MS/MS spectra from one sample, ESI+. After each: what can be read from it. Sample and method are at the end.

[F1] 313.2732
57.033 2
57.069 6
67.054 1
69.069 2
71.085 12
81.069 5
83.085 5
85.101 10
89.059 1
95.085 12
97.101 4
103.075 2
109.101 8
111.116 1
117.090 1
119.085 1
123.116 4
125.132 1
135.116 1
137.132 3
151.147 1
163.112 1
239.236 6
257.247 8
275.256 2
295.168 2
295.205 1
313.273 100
Probably MG 16:0, C19H38O4, as [M+H-H2O]+. Estimated probability 0.81. Eluted at 10.0 min.
Peak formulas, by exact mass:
313.273 precursor
275.256 C16H35O3+ (loss of C3H2)
257.247 C16H33O2+ (loss of C3H4O)
239.236 C16H31O+ (loss of C3H6O2)
163.112 C11H15O+
151.147 C11H19+
137.132 C10H17+
135.116 C10H15+
125.132 C9H17+
123.116 C9H15+
119.085 C9H11+
117.090 C6H13O2+
111.116 C8H15+
109.101 C8H13+
103.075 C5H11O2+
97.101 C7H13+
95.085 C7H11+
85.101 C6H13+
83.085 C6H11+
81.069 C6H9+
71.085 C5H11+
69.069 C5H9+
67.054 C5H7+
57.069 C4H9+
57.033 C3H5O+

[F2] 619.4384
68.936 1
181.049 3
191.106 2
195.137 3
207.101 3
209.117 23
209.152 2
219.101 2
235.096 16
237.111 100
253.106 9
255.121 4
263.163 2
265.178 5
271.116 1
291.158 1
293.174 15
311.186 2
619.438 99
Likely formula C31H64O10 ([M+Na]+, ion C31H64NaO10+). Likely class: Organooxygen compounds. Another ion of the same compound would help confirm this. Estimated probability 0.74. Eluted at 10.1 min.
Peak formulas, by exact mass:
619.438 precursor
293.174 C17H25O4+
265.178 C16H25O3+
255.121 C13H19O5+
253.106 C13H17O5+
237.111 C13H17O4+
235.096 C13H15O4+
209.117 C12H17O3+

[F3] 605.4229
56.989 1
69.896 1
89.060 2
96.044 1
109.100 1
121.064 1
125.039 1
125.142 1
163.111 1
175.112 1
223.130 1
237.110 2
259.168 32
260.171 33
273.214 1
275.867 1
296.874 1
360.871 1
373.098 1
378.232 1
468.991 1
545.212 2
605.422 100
Composition C30H62NaO10+; not identified further. Another ion of the same compound would help confirm this. Eluted at 10.1 min.

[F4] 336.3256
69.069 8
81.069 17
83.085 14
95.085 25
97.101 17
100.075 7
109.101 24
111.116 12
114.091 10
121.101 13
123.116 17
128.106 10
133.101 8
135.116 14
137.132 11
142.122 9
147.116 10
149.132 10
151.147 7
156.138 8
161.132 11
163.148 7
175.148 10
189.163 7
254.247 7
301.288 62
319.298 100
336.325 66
Composition C22H42NO+; not identified further. Estimated probability 0.99. Eluted at 10.2 min.
Peak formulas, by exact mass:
336.325 precursor
319.298 C22H39O+ (loss of NH3)
301.288 C22H37+ (loss of H2O + NH3)
254.247 C16H32NO+ (loss of C6H10)
175.148 C13H19+
163.148 C12H19+
161.132 C12H17+
156.138 C9H18NO+
151.147 C11H19+
149.132 C11H17+
147.116 C11H15+
142.122 C8H16NO+
137.132 C10H17+
135.116 C10H15+
133.101 C10H13+
128.106 C7H14NO+
123.116 C9H15+
121.101 C9H13+
114.091 C6H12NO+
111.116 C8H15+
109.101 C8H13+
100.075 C5H10NO+
97.101 C7H13+
95.085 C7H11+
83.085 C6H11+
81.069 C6H9+
69.069 C5H9+

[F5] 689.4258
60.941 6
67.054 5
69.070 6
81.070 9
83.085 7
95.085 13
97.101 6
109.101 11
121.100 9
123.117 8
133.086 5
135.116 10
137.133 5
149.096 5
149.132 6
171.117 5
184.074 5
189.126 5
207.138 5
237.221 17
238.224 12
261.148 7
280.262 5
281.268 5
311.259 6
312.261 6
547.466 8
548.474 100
Low-mass fragments fit 149.132 C11H17+, 135.116 C10H15+, 121.100 C9H13+, 109.101 C8H13+, 97.101 C7H13+, 95.085 C7H11+, 83.085 C6H11+, 81.070 C6H9+, 67.054 C5H7+. Formula: undetermined. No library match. Eluted at 10.2 min.

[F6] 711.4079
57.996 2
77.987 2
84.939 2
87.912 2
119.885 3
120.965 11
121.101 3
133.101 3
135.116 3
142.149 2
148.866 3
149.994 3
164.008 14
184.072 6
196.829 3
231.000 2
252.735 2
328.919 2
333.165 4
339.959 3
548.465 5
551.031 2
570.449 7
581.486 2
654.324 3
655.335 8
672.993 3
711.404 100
Low-mass fragments fit 135.116 C10H15+, 133.101 C10H13+, 121.101 C9H13+. Formula: undetermined. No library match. Eluted at 10.2 min.

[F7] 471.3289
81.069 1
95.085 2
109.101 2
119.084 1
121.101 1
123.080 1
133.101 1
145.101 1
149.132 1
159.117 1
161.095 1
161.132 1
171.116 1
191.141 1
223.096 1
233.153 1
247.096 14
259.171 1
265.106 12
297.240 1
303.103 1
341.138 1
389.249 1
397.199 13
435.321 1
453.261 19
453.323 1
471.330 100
Low-mass fragments fit 149.132 C11H17+, 145.101 C11H13+, 133.101 C10H13+, 121.101 C9H13+, 109.101 C8H13+, 95.085 C7H11+. Formula: undetermined. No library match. Eluted at 10.4 min.

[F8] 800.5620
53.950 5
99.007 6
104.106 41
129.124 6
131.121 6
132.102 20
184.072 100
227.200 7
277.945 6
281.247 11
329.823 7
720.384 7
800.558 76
Low-mass fragments fit 104.106 C5H14NO+, 99.007 C4H3O3+. Often a marker: 104.106 (choline); isomers are possible. Formula: undetermined. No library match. Eluted at 10.4 min.

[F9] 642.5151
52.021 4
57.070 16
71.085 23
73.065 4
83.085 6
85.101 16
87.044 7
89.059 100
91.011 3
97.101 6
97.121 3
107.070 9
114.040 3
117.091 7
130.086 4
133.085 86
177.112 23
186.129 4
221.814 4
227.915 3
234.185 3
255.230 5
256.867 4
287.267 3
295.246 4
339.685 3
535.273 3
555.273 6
[M+NH4]+ of C33H68O10; a weak lead is CCCCCCCCCCCCCCCOCCOCCOCCOCCOCCOCCOCCOCCOCCO or something close to it. Likely class: Organooxygen compounds. Estimated probability 0.57. Eluted at 10.9 min.
Candidates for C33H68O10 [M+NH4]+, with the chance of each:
CCCCCCCCCCCCCCCOCCOCCOCCOCCOCCOCCOCCOCCOCCO (0.57)
none of these (0.43)
Peak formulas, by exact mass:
255.230 C16H31O2+
177.112 C8H17O4+
133.085 C6H13O3+
117.091 C6H13O2+
107.070 C4H11O3+
97.101 C7H13+
89.059 C4H9O2+
87.044 C4H7O2+
85.101 C6H13+
83.085 C6H11+
71.085 C5H11+
57.070 C4H9+

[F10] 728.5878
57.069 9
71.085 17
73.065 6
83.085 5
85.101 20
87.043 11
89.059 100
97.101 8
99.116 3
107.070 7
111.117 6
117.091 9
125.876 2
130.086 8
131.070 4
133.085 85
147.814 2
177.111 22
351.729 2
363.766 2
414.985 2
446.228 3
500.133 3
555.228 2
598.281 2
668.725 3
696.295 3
[M+NH4]+ of C38H78O11; a weak lead is CCCCCCCCCCCCCCCCCCOCCOCCOCCOCCOCCOCCOCCOCCOCCOCCO or something close to it. Likely class: Organooxygen compounds. Estimated probability 0.67. Eluted at 11.6 min.
Candidates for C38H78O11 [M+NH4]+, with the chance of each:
CCCCCCCCCCCCCCCCCCOCCOCCOCCOCCOCCOCCOCCOCCOCCOCCO (0.67)
none of these (0.33)
Peak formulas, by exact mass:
117.091 C6H13O2+
111.117 C8H15+
107.070 C4H11O3+
97.101 C7H13+
87.043 C4H7O2+
85.101 C6H13+
83.085 C6H11+
73.065 C4H9O+
71.085 C5H11+
57.069 C4H9+

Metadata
Source given for the study: environmental samples
MS platform: LTQ Orbitrap Elite
Sample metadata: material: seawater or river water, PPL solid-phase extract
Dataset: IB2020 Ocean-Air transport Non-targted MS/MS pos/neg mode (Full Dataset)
